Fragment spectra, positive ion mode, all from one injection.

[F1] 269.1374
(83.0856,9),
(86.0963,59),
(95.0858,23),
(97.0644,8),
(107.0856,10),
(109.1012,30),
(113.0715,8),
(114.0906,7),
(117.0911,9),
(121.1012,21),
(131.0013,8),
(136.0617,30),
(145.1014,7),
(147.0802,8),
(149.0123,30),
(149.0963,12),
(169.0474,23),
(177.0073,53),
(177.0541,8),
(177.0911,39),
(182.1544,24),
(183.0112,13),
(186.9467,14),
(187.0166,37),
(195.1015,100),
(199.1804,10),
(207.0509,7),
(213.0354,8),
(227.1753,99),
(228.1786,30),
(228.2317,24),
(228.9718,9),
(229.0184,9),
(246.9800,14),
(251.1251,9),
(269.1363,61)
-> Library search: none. Formula: undetermined. Neutral losses: C6H10O5 to 107.0856. Small ions: 149.0963 C10H13O+, 145.1014 C11H13+, 136.0617 C5H6N5+, 121.1012 C9H13+, 117.0911 C6H13O2+, 113.0715 C5H9N2O+, 109.1012 C8H13+, 107.0856 C8H11+, 95.0858 C7H11+, 86.0963 C5H12N+, 83.0856 C6H11+. Possible markers: 136.0617 (protonated adenine), 86.0963 (leucine or isoleucine immonium). It comes off at 4.2 min.

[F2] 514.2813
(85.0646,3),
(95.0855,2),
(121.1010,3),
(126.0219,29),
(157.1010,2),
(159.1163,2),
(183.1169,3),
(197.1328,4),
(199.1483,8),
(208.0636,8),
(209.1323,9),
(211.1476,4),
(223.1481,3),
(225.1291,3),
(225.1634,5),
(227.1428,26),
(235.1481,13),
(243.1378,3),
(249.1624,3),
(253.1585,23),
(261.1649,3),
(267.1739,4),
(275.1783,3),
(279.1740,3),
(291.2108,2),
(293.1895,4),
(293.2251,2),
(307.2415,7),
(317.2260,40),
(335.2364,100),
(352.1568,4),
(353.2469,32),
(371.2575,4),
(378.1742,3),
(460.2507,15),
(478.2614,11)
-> Tentatively 7-oxo-taurodeoxycholate, CC(CCC(=O)NCCS(=O)(=O)O)C1CCC2C3C(=O)CC4CC(O)CCC4(C)C3CC(O)C12C (C26H43NO7S, [M+H]+). Likely class: Steroids and steroid derivatives. Confidence 0.53. It comes off at 4.2 min.
Annotated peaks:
- 126.0219 C2H8NO3S+
- 199.1483 C15H19+
- 208.0636 C7H14NO4S+
- 209.1323 C16H17+
- 211.1476 C16H19+
- 225.1634 C17H21+
- 227.1428 C16H19O+
- 235.1481 C18H19+
- 253.1585 C18H21O+
- 267.1739 C19H23O+
- 307.2415 C23H31+
- 317.2260 C24H29+ (C2H15NO7S lost)
- 335.2364 C24H31O+ (C2H13NO6S lost)
- 352.1568 C18H26NO4S+ (C8H18O3 lost)
- 353.2469 C24H33O2+ (C2H11NO5S lost)
- 460.2507 C26H38NO4S+ (3 H2O lost)
- 478.2614 C26H40NO5S+ (2 H2O lost)
Chance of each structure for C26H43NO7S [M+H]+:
- 53% 7-oxo-taurodeoxycholate, CC(CCC(=O)NCCS(=O)(=O)O)C1CCC2C3C(=O)CC4CC(O)CCC4(C)C3CC(O)C12C
- 47% something else

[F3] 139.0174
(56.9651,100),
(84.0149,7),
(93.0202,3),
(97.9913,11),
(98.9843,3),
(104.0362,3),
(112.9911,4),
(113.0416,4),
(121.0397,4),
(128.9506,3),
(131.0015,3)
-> Reads as calcium adduct ion (CaC4H7N2O+). Confidence 0.92. It comes off at 4.3 min.

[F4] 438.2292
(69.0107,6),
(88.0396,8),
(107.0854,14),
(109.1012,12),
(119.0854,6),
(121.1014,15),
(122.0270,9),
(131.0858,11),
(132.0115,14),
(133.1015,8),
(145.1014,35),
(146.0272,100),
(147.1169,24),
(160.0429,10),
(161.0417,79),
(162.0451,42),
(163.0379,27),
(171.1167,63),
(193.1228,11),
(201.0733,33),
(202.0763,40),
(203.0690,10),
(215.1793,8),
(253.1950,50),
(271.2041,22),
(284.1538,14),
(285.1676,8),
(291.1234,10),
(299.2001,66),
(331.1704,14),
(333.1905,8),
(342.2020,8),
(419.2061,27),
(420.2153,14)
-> C23H36NO5S+; most likely C23H35NO5S as [M+H]+. No structure assigned. Confidence 0.73. It comes off at 4.3 min.
Annotated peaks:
- 88.0396 C3H6NO2+
- 107.0854 C8H11+
- 109.1012 C8H13+
- 119.0854 C9H11+
- 121.1014 C9H13+
- 122.0270 C3H8NO2S+
- 131.0858 C10H11+
- 132.0115 C4H6NO2S+
- 133.1015 C10H13+
- 145.1014 C11H13+
- 146.0272 C5H8NO2S+
- 147.1169 C11H15+
- 160.0429 C6H10NO2S+
- 161.0417 C10H9S+
- 171.1167 C13H15+
- 193.1228 C12H17O2+
- 201.0733 C13H13S+
- 215.1793 C16H23+
- 253.1950 C19H25+ (C4H11NO5S lost)
- 285.1676 C19H25S+ (C4H11NO5 lost)
- 291.1234 C16H19O5+ (C7H17NS lost)
- 299.2001 C20H27O2+ (C3H9NO3S lost)

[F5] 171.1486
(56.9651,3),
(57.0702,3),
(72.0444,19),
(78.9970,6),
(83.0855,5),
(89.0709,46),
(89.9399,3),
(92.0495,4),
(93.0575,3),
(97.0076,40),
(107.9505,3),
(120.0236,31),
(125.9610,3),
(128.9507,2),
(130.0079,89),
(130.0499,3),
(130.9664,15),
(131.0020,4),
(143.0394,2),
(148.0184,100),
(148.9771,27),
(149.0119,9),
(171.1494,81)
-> C9H19N2O+; most likely C9H18N2O as [M+H]+. No structure assigned. Some main peaks are unassigned, so the spectrum may be mixed. It comes off at 4.3 min.

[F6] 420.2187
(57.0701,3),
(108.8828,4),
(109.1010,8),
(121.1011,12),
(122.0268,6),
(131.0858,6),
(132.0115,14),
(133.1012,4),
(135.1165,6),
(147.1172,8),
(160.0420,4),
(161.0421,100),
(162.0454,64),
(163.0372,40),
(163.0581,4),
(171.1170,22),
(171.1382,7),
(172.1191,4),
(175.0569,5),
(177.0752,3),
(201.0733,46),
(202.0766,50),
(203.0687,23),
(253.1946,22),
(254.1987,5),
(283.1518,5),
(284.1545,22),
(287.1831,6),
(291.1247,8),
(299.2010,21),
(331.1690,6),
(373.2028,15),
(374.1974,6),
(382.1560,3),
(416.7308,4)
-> Tentative composition C23H34NO4S+. This scan alone may not settle the call. Confidence 0.78. It comes off at 4.3 min.
Annotated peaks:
- 109.1010 C8H13+
- 121.1011 C9H13+
- 122.0268 C3H8NO2S+
- 131.0858 C10H11+
- 132.0115 C4H6NO2S+
- 133.1012 C10H13+
- 135.1165 C10H15+
- 147.1172 C11H15+
- 160.0420 C6H10NO2S+
- 161.0421 C10H9S+
- 163.0581 C10H11S+
- 171.1170 C13H15+
- 171.1382 C10H19O2+
- 175.0569 C11H11S+
- 201.0733 C13H13S+
- 253.1946 C19H25+ (C4H9NO4S lost)
- 283.1518 C19H23S+ (C4H11NO4 lost)
- 287.1831 C19H27S+ (C4H7NO4 lost)
- 299.2010 C20H27O2+ (C3H7NO2S lost)

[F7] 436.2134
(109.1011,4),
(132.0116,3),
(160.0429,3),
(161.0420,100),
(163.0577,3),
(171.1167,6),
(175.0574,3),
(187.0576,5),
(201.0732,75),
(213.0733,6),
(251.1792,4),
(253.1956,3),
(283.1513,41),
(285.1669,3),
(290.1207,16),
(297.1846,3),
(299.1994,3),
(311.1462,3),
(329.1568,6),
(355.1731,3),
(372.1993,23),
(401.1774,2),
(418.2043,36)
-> C23H34NO5S+; most likely C23H33NO5S as [M+H]+. No structure assigned. This scan alone may not settle the call. Confidence 0.73. It comes off at 4.3 min.
Annotated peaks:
- 109.1011 C8H13+
- 161.0420 C10H9S+
- 171.1167 C13H15+
- 187.0576 C12H11S+
- 201.0732 C13H13S+
- 213.0733 C14H13S+
- 283.1513 C19H23S+ (C4H11NO5 lost)
- 290.1207 C16H20NO2S+ (C7H14O3 lost)
- 329.1568 C20H25O2S+ (C3H9NO3 lost)
- 372.1993 C22H30NO2S+ (CH2O2 + H2O lost)
- 418.2043 C23H32NO4S+ (H2O lost)

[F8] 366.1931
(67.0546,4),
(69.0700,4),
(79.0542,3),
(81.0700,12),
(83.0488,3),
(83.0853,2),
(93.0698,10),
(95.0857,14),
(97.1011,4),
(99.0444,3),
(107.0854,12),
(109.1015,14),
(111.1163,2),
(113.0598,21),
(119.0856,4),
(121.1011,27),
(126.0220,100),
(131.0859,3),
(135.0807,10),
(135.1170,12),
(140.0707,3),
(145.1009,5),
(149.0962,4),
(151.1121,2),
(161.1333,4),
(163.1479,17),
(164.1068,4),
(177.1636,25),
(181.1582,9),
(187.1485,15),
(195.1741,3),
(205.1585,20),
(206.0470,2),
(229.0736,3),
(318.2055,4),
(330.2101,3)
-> Tentative composition C16H32NO6S+. Confidence 0.72. It comes off at 4.3 min.
Annotated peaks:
- 67.0546 C5H7+
- 81.0700 C6H9+
- 93.0698 C7H9+
- 95.0857 C7H11+
- 107.0854 C8H11+
- 109.1015 C8H13+
- 113.0598 C6H9O2+
- 121.1011 C9H13+
- 126.0220 C2H8NO3S+
- 135.0807 C9H11O+
- 135.1170 C10H15+
- 145.1009 C11H13+
- 163.1479 C12H19+
- 177.1636 C13H21+ (C3H11NO6S lost)
- 181.1582 C12H21O+ (C4H11NO5S lost)
- 187.1485 C14H19+ (C2H13NO6S lost)
- 205.1585 C14H21O+ (C2H11NO5S lost)

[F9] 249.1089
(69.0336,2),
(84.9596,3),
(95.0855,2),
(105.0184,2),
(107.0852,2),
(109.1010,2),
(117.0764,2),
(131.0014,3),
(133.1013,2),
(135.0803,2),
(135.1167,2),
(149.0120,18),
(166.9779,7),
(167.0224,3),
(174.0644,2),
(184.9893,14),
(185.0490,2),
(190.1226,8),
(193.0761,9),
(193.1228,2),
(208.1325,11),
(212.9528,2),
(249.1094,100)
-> Composition C12H18NaO4+; not identified further. This scan alone may not settle the call. It comes off at 4.4 min.

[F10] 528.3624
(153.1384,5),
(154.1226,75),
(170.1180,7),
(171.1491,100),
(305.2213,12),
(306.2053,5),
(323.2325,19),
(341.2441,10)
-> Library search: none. Ranked ion formulas (unconfirmed): C27H50N3O7+ (100% of fragment height). Small ions: 171.1491 C9H19N2O+, 170.1180 C9H16NO2+, 154.1226 C9H16NO+. It comes off at 4.4 min.

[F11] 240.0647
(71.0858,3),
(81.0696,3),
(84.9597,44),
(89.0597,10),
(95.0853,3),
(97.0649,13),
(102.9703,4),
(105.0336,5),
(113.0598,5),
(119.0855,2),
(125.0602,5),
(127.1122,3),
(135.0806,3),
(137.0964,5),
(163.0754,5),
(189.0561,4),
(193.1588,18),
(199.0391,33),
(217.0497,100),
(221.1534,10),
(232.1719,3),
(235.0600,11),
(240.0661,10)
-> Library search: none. Formula: undetermined. Small ions: 97.0649 C6H9O+, 89.0597 C4H9O2+. It comes off at 4.4 min.

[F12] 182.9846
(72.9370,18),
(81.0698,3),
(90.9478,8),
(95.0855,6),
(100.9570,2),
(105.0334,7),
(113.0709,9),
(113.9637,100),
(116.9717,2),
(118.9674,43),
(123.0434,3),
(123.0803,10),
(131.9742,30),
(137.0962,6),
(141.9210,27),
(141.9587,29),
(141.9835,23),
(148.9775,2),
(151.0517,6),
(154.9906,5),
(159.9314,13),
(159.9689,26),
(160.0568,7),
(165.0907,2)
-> Likely inorganic or metal-containing ion. Confidence 0.80. It comes off at 4.4 min.

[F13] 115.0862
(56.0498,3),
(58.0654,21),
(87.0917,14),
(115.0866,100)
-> Tentatively 1,3-Dimethyl-2-imidazolidinone, CN1CCN(C)C1=O (C5H10N2O, [M+H]+). Confidence 0.68. It comes off at 4.5 min.
Annotated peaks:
- 56.0498 C3H6N+ (C2H5NO lost)
- 58.0654 C3H8N+ (C2H3NO lost)
- 87.0917 C4H11N2+ (CO lost)
- 115.0866 C5H11N2O+ (precursor)
Chance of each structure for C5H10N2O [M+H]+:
- 68% 1,3-Dimethyl-2-imidazolidinone, CN1CCN(C)C1=O
- 7% 1-methylpiperazin-2-one, CN1CCNCC1=O
- 25% something else

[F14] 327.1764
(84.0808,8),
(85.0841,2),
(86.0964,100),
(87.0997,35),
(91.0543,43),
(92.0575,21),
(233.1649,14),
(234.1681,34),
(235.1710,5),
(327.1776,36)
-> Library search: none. Formula: undetermined. Small ions: 91.0543 C7H7+, 86.0964 C5H12N+, 84.0808 C5H10N+. Possible markers: 91.0543 (benzyl or tropylium), 86.0964 (leucine or isoleucine immonium). It comes off at 4.5 min.

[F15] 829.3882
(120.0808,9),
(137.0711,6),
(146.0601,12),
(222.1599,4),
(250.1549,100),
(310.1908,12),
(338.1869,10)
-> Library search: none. Formula: undetermined. Small ions: 137.0711 C7H9N2O+, 120.0808 C8H10N+. It comes off at 4.5 min.

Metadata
Species: Nasua nasua
MS platform: Q Exactive
Material: feces
Method: LC-MS/MS, Q Exactive, DDA
Extract: 50% methanol
Data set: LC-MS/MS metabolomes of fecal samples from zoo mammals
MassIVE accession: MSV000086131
